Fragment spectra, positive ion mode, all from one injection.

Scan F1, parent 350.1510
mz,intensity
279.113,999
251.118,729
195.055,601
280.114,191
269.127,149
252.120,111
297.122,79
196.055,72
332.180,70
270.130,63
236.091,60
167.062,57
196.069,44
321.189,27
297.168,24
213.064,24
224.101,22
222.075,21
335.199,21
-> Ion formula probably C20H20N3O3+. (p = 0.63). Retention 389 s.
Chance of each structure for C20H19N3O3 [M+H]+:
CC(C)=CCc1cc2[nH]c3c(C(=O)C4=NCCO4)nccc3c2cc1O (in silico) (0.11)
none of these (0.89)
Fragment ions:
195.055 = C12H7N2O+
251.118 = C16H15N2O+ (C4H5NO2 lost)
279.113 = C17H15N2O2+ (C3H5NO lost)

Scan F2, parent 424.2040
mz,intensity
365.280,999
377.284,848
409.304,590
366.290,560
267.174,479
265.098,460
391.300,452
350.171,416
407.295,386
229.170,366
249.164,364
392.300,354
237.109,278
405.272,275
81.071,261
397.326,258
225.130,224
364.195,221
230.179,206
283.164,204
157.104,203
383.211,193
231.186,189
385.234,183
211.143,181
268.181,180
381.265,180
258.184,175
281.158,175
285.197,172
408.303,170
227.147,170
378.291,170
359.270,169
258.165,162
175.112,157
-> Fragments with one fitting formula: 81.071 C6H9+. No formula scored well. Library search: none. Retention 391 s.

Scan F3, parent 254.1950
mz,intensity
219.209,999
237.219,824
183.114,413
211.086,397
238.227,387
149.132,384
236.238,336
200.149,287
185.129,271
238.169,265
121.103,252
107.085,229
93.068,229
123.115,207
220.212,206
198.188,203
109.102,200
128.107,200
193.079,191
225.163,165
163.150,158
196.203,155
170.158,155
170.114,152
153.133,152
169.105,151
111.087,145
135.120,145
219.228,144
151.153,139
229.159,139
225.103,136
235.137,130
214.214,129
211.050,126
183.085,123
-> Fragments with one fitting formula: 149.132 C11H17+. No formula scored well. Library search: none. Retention 391 s.

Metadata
Species: Lecanicillium psalliotae
MS platform: Xevo TQ MS
Study design: Pure cultures of the hyperparasitic fungus Lecanicillium psalliotae were grown on different solid substrates (oats, brown rice, white rice, coffee) to compare their metabolite profiles. Runs include blanks and a pooled QC.
Strain: H35
Medium: brown rice
Dataset: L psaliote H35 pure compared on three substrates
Tags: Hyperparasite fungi
Accession: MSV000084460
